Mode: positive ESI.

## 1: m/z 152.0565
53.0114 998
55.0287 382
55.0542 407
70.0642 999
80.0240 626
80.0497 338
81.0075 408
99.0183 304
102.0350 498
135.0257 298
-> The ion is C5H6N5O+. Some main peaks are unassigned, so the spectrum may be mixed. Eluted at 79 s.

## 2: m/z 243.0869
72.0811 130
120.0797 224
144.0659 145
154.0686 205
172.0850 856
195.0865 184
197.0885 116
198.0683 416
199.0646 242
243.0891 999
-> [M+H]+ of C12H10N4O2; best candidate, uncertain: lumichrome, Cc1cc2nc3[nH]c(=O)[nH]c(=O)c3nc2cc1C. Eluted at 80 s.

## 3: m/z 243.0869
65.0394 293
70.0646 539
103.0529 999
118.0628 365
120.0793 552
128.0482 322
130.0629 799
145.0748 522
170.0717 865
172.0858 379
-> [M+H]+ of C12H10N4O2, probably lumichrome, Cc1cc2nc3[nH]c(=O)[nH]c(=O)c3nc2cc1C. Eluted at 80 s.

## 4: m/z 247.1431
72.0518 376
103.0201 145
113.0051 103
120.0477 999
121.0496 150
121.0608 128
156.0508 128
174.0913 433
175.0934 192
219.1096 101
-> Ion formula probably C14H19N2O2+. A better scan would help confirm this. Some main peaks are unassigned, so the spectrum may be mixed. Eluted at 81 s.

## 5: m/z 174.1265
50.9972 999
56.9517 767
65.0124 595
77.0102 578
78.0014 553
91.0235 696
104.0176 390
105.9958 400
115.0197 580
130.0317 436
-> Ion formula probably C12H16N+. A better scan would help confirm this. Some main peaks are unassigned, so the spectrum may be mixed. Eluted at 82 s.

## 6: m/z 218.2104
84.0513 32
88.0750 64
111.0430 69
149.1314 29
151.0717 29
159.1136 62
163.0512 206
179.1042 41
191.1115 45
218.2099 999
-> Ion formula probably C12H28NO2+. A better scan would help confirm this. Eluted at 83 s.

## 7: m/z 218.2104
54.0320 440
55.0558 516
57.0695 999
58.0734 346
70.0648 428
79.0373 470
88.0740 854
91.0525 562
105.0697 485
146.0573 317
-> Ion formula probably C12H28NO2+. Some main peaks are unassigned, so the spectrum may be mixed. Eluted at 83 s.

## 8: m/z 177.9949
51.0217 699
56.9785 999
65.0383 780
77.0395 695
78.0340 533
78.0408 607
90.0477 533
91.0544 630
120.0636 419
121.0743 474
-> No formula scored well. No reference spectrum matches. Eluted at 83 s.

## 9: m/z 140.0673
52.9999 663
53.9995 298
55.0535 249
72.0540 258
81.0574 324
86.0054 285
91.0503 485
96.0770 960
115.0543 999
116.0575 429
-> Ion formula probably C5H11NNaO2+. A better scan would help confirm this. Eluted at 83 s.

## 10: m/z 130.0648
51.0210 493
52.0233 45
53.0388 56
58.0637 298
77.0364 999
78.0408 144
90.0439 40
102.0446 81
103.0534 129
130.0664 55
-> The ion is C9H8N+. A better scan would help confirm this. Some main peaks are unassigned, so the spectrum may be mixed. Eluted at 84 s.

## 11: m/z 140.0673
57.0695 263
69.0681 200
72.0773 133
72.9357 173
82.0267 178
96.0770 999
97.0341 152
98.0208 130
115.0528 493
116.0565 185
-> Ion formula probably C5H11NNaO2+. A better scan would help confirm this. Confidence 0.85. Eluted at 85 s.
Annotated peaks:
  57.0695 C4H9+ loss of CH2NNaO2
  69.0681 C5H9+ loss of H2NNaO2
  82.0267 C2H5NNaO+ loss of C3H6O
  96.0770 C4H11NNa+ loss of CO2
  98.0208 C2H5NNaO2+ loss of C3H6

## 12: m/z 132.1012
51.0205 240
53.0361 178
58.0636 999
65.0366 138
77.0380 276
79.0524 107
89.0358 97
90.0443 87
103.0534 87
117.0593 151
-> The ion is C6H14NO2+. A better scan would help confirm this. Confidence 0.98. Eluted at 85 s.
Annotated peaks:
  58.0636 C3H8N+ loss of C3H6O2
  79.0524 C6H7+ loss of 2 H2O + NH3
Ranked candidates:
  4% (3-hydroxy-2-oxopropyl)-trimethylazanium, C[N+](C)(C)CC(=O)CO as [M]+
  4% Alanine betaine, CC(C(=O)[O-])[N+](C)(C)C as [M]+
  3% (2-methoxy-2-oxoethyl)-trimethylazanium, COC(=O)C[N+](C)(C)C as [M]+
  89% other

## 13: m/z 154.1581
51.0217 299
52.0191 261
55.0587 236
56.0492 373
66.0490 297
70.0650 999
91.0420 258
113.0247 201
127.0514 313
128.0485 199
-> The ion is C10H20N+. Some main peaks are unassigned, so the spectrum may be mixed. Eluted at 87 s.

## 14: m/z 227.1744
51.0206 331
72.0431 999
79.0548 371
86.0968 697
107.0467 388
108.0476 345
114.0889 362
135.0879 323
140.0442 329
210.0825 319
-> Ion formula probably C12H23N2O2+. Some main peaks are unassigned, so the spectrum may be mixed. Eluted at 88 s.

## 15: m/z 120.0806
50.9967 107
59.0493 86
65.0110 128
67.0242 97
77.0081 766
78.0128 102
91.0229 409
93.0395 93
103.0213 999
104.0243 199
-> Ion formula probably C8H10N+. Some main peaks are unassigned, so the spectrum may be mixed. Eluted at 89 s.

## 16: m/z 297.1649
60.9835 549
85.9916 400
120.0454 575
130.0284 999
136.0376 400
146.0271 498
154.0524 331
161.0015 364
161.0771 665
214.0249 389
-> No formula scored well. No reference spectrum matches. Eluted at 90 s.

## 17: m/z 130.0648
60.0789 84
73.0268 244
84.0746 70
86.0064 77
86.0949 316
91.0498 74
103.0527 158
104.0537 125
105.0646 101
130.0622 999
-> No formula scored well. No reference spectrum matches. Eluted at 90 s.

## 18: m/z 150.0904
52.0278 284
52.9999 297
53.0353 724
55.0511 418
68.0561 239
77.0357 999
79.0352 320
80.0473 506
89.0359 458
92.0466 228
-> The ion is C9H12NO+. Some main peaks are unassigned, so the spectrum may be mixed. Eluted at 91 s.

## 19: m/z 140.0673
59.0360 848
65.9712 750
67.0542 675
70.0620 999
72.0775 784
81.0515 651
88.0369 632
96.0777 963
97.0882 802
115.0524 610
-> Neutral losses: CO2 to 96.0777. Fragments with one fitting formula: 67.0542 C5H7+. No formula scored well. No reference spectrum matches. Eluted at 93 s.

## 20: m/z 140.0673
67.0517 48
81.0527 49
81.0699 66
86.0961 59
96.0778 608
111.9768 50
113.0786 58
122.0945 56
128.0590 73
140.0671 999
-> Ion formula probably C5H11NNaO2+. A better scan would help confirm this. Confidence 0.85. Eluted at 94 s.
Annotated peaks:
  96.0778 C4H11NNa+ loss of CO2
  140.0671 C5H11NNaO2+ (precursor)

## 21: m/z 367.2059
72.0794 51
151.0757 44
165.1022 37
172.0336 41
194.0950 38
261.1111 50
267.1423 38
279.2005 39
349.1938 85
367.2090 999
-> Neutral losses: H2O to 349.1938. Fragments with one fitting formula: 72.0794 C4H10N+. No formula scored well. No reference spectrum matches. Eluted at 95 s.

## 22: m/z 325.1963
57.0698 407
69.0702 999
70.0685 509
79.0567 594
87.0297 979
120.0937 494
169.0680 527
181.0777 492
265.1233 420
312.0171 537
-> Fragments with one fitting formula: 69.0702 C5H9+, 57.0698 C4H9+. No formula scored well. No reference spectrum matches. Eluted at 98 s.

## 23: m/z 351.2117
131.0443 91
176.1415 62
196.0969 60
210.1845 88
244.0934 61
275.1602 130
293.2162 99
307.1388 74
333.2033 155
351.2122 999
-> Neutral losses: H2O to 333.2033. Tentative formulas, best first: C15H31N2O7+, score 0.30. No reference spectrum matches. Eluted at 98 s.

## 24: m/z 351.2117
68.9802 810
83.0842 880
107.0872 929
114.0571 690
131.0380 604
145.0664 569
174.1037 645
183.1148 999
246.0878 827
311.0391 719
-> Fragments with one fitting formula: 83.0842 C6H11+. No formula scored well. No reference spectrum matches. Eluted at 99 s.

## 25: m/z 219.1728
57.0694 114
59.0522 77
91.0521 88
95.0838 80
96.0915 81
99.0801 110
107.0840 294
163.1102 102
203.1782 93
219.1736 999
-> Ion formula probably C15H23O+. Confidence 0.83. Eluted at 99 s.
Annotated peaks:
  57.0694 C4H9+
  95.0838 C7H11+
  99.0801 C6H11O+
  107.0840 C8H11+
  163.1102 C11H15O+ loss of C4H8
  219.1736 C15H23O+ (precursor)

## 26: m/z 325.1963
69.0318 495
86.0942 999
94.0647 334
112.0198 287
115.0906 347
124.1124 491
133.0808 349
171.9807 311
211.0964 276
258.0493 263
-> Fragments with one fitting formula: 124.1124 C8H14N+. No formula scored well. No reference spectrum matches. Eluted at 100 s.

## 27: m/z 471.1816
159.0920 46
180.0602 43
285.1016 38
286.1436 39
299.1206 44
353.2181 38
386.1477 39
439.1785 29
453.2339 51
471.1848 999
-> The ion is C20H32NaO11+. A better scan would help confirm this. Eluted at 102 s.

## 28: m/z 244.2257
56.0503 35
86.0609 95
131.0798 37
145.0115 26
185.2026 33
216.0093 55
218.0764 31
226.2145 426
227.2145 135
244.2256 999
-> Ion formula probably C14H30NO2+. A better scan would help confirm this. Confidence 0.83. Eluted at 104 s.
Annotated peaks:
  56.0503 C3H6N+
  86.0609 C4H8NO+
  226.2145 C14H28NO+ loss of H2O
  244.2256 C14H30NO2+ (precursor)

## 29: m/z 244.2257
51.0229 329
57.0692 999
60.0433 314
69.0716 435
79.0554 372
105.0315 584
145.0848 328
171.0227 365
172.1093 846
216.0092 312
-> Ion formula probably C14H30NO2+. Some main peaks are unassigned, so the spectrum may be mixed. Eluted at 104 s.

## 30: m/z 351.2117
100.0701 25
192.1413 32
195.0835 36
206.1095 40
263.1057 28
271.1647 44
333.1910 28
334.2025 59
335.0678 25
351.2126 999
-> No formula scored well. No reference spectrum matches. Eluted at 104 s.

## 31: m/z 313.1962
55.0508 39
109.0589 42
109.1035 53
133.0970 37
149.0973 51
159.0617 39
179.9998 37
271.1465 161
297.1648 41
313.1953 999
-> No formula scored well. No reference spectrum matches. Eluted at 107 s.

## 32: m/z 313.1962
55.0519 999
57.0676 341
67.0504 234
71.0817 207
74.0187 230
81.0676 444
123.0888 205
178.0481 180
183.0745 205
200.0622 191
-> No formula scored well. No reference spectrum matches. Eluted at 107 s.

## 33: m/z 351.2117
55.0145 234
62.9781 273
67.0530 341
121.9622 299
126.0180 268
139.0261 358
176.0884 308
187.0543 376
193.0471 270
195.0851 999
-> No formula scored well. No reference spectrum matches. Eluted at 108 s.

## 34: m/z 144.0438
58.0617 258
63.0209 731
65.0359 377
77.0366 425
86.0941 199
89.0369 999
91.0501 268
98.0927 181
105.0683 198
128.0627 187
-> Ion formula probably C9H6NO+. Some main peaks are unassigned, so the spectrum may be mixed. Eluted at 109 s.

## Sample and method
Species: Antarctic bacteria
MS platform: Agilent QTOF
Study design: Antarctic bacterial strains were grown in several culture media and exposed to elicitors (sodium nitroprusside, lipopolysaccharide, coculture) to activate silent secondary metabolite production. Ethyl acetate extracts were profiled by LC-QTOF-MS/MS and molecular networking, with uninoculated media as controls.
Sample metadata: treatment: sodium nitroprusside (SNP); medium: M1
Data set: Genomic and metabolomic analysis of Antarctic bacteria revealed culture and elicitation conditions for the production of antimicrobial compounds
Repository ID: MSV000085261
